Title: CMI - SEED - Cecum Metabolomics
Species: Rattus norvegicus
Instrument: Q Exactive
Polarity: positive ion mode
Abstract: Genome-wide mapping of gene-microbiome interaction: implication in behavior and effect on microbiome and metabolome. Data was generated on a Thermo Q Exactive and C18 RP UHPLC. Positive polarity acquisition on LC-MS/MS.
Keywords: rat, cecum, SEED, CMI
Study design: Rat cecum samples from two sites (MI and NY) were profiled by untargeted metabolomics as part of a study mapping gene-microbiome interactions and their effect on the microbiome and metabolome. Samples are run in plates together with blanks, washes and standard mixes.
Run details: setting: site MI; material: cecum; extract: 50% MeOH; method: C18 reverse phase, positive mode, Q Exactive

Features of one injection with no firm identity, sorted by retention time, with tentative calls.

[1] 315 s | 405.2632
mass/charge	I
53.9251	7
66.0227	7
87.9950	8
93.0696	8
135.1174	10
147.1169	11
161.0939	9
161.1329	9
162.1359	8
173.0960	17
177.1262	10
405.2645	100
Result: Ion C24H37O5+, likely [M+H]+ of C24H36O5; structure open. Likely class: Steroids and steroid derivatives. A better scan would help confirm this. Estimated probability 0.90.
Peak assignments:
- 405.2645 C24H37O5+ precursor
- 173.0960 C12H13O+
- 161.1329 C12H17+
- 147.1169 C11H15+
- 135.1174 C10H15+
- 93.0696 C7H9+

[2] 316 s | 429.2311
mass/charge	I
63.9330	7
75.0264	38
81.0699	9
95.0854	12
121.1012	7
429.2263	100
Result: Low-mass fragments fit 121.1012 C9H13+, 95.0854 C7H11+, 81.0699 C6H9+. Formula candidates: C22H37O6S+ (score 0.12, explains 85%).

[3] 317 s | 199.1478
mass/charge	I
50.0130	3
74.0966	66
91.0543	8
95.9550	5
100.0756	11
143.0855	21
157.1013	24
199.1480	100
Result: Composition C15H19+; not identified further. Possibly formed in the source.

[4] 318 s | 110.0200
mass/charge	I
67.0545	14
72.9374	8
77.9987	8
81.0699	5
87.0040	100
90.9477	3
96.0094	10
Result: No annotation.

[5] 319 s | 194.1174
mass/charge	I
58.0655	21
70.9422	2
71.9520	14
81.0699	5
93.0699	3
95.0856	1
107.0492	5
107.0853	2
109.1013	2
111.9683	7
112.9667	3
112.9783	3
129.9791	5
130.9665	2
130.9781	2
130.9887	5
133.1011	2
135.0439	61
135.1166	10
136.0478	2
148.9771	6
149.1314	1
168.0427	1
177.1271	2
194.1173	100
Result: Ion C11H16NO2+, likely [M]+ of C11H16NO2; structure open. Estimated probability 0.79.
Peak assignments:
- 194.1173 C11H16NO2+ precursor
- 135.1166 C10H15+ (loss of CHNO2)
- 135.0439 C8H7O2+ (loss of C3H9N)
- 107.0492 C7H7O+ (loss of C4H9NO)
- 93.0699 C7H9+
- 81.0699 C6H9+
- 58.0655 C3H8N+
Chance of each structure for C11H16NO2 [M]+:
- (4-carboxyphenyl)methyl-trimethylazanium, C[N+](C)(C)Cc1ccc(C(=O)O)cc1 (48%)
- (3-carboxyphenyl)methyl-trimethylazanium, C[N+](C)(C)Cc1cccc(C(=O)O)c1 (3%)
- not listed (49%)

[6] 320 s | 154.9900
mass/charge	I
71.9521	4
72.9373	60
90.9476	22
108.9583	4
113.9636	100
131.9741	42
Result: Likely inorganic or metal-containing ion. Estimated probability 0.80.

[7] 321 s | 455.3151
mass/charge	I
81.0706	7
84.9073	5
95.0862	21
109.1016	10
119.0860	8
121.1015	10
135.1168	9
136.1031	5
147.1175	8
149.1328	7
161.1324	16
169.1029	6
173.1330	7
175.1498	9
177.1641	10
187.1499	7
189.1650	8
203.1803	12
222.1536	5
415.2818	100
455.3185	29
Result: Composition C29H43O4+; not identified further. A better scan would help confirm this.

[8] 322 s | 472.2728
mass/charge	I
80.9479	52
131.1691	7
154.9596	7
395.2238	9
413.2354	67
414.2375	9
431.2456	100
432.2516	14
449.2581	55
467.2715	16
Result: Ion formula probably C24H42NO6S+. A better scan would help confirm this. Estimated probability 0.70.
Peak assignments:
- 431.2456 C22H39O6S+ (loss of C2H3N)
- 413.2354 C22H37O5S+ (loss of C2H5NO)
- 395.2238 C22H35O4S+ (loss of C2H7NO2)

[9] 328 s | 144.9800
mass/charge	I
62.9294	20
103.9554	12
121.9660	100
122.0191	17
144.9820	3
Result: Likely inorganic or metal-containing ion. Estimated probability 0.80.

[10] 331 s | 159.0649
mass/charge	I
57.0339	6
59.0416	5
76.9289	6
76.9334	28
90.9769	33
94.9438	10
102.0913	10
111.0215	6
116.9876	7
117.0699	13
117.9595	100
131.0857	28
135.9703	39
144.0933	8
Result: Likely inorganic or metal-containing ion. A better scan would help confirm this. Estimated probability 0.78.

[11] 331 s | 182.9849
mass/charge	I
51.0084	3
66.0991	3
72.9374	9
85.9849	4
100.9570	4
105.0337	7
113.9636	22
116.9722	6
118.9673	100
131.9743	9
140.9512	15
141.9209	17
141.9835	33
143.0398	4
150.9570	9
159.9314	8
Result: Likely inorganic or metal-containing ion. Estimated probability 0.80.

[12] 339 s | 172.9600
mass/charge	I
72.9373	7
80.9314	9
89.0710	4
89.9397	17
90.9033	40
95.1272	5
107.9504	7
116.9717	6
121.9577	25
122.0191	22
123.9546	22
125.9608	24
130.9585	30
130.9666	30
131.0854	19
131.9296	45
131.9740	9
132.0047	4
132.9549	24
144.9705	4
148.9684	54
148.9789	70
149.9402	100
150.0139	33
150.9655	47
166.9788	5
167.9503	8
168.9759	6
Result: Likely inorganic or metal-containing ion. Estimated probability 0.80.

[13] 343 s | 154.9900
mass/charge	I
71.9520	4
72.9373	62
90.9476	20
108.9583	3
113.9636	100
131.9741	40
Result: Likely inorganic or metal-containing ion. Estimated probability 0.80.

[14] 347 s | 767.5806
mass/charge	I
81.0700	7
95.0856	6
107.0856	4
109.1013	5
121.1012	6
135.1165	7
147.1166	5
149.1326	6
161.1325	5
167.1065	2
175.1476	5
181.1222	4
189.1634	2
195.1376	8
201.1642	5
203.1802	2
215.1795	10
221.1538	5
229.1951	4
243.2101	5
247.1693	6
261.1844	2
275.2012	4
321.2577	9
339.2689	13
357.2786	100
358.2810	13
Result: [M+H]+ of C48H78O7; a weak lead is CC(CCC(=O)OC1CCC2(C)C(CCC3C2CC(O)C2(C)C(C(C)CCC(=O)O)CCC32)C1)C1CCC2C3CCC4CC(O)CCC4(C)C3CC(O)C12C or something close to it. Likely class: Steroids and steroid derivatives. Estimated probability 0.51.
Peak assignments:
- 357.2786 C24H37O2+
- 339.2689 C24H35O+
- 321.2577 C24H33+
- 247.1693 C16H23O2+
- 243.2101 C18H27+
- 229.1951 C17H25+
- 221.1538 C14H21O2+
- 215.1795 C16H23+
- 201.1642 C15H21+
- 195.1376 C12H19O2+
- 175.1476 C13H19+
- 161.1325 C12H17+
- 149.1326 C11H17+
- 147.1166 C11H15+
- 135.1165 C10H15+
- 121.1012 C9H13+
- 109.1013 C8H13+
- 107.0856 C8H11+
- 95.0856 C7H11+
- 81.0700 C6H9+

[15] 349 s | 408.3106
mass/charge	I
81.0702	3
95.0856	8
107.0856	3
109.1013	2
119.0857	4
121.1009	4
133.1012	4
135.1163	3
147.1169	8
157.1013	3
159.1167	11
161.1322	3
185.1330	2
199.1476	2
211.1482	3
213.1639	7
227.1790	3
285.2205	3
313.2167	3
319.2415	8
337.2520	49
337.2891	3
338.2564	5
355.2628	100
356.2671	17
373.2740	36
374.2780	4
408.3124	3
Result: [M+NH4]+ of C24H38O4; a weak lead is 7alpha-hydroxy-3-oxo-5beta-cholan-24-oate, CC(CCC(=O)O)C1CCC2C3C(O)CC4CC(=O)CCC4(C)C3CCC12C or something close to it. Likely class: Steroids and steroid derivatives. Estimated probability 0.68.
Peak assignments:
- 408.3124 C24H42NO4+ precursor
- 373.2740 C24H37O3+ (loss of H2O + NH3)
- 355.2628 C24H35O2+ (loss of 2 H2O + NH3)
- 337.2520 C24H33O+ (loss of H9NO3)
- 319.2415 C24H31+ (loss of H11NO4)
- 213.1639 C16H21+
- 159.1167 C12H15+
- 147.1169 C11H15+
- 119.0857 C9H11+
- 95.0856 C7H11+
Chance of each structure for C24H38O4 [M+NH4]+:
- Apocholic acid, CC(CCC(=O)O)C1CCC2=C3CCC4CC(O)CCC4(C)C3CC(O)C21C (30%)
- 7alpha-hydroxy-3-oxo-5beta-cholan-24-oate, CC(CCC(=O)O)C1CCC2C3C(O)CC4CC(=O)CCC4(C)C3CCC12C (12%)
- not listed (58%)

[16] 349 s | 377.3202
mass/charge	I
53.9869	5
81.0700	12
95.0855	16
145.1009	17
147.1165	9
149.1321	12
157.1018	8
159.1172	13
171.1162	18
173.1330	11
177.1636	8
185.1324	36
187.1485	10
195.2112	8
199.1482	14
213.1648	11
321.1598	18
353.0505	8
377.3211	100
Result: Ion formula probably C28H41+. Estimated probability 0.53.
Peak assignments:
- 377.3211 C28H41+ precursor
- 199.1482 C15H19+
- 195.2112 C14H27+
- 187.1485 C14H19+
- 185.1324 C14H17+
- 177.1636 C13H21+
- 173.1330 C13H17+
- 171.1162 C13H15+
- 159.1172 C12H15+
- 157.1018 C12H13+
- 149.1321 C11H17+
- 147.1165 C11H15+
- 145.1009 C11H13+
- 95.0855 C7H11+
- 81.0700 C6H9+

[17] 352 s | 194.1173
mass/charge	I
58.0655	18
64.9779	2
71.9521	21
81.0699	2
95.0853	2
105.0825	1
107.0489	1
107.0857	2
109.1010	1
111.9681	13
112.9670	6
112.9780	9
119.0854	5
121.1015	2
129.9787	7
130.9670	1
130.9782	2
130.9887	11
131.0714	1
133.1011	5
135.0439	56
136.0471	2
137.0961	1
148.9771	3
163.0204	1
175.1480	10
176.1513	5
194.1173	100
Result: Ion C11H16NO2+, likely [M]+ of C11H16NO2; structure open.

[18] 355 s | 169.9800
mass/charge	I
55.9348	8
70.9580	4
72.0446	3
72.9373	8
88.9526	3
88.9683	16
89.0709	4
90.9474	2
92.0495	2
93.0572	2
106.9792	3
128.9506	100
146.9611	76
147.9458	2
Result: Likely inorganic or metal-containing ion. Estimated probability 0.80.

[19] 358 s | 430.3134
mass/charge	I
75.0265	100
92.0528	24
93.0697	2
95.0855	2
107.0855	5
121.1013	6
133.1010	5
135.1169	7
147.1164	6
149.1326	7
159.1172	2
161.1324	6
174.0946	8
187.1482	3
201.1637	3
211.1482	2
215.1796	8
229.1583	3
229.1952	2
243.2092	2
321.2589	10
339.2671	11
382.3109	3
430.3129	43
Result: Ion C27H44NOS+, likely [M+H-2H2O]+ of C27H47NO3S; structure open. Estimated probability 0.81.
Peak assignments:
- 430.3129 C27H44NOS+ precursor
- 339.2671 C24H35O+ (loss of C3H9NS)
- 215.1796 C16H23+
- 174.0946 C8H16NOS+
- 161.1324 C12H17+
- 149.1326 C11H17+
- 147.1164 C11H15+
- 135.1169 C10H15+
- 133.1010 C10H13+
- 121.1013 C9H13+
- 107.0855 C8H11+
- 92.0528 C3H10NS+
- 75.0265 C3H7S+
Chance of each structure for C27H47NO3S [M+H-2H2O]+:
- CSCCNC(=O)CCC(C)C1CCC2C3C(O)CC4CC(O)CCC4(C)C3CCC12C (24%)
- CSCCNC(=O)CCC(C)C1CCC2C3CC(O)C4CC(O)CCC4(C)C3CCC12C (in silico) (11%)
- CSCCNC(=O)CCC(C)C1CCC2C3CCC4CC(O)CCC4(C)C3CC(O)C12C (4%)
- not listed (61%)
